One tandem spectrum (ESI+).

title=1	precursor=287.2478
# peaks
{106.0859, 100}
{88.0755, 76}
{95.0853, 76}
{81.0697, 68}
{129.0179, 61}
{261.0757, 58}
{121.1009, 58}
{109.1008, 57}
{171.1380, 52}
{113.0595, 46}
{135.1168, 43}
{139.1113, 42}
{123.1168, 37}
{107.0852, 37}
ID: Low-mass fragments fit 135.1168 C10H15+, 123.1168 C9H15+, 121.1009 C9H13+, 109.1008 C8H13+, 107.0852 C8H11+, 95.0853 C7H11+, 81.0697 C6H9+.
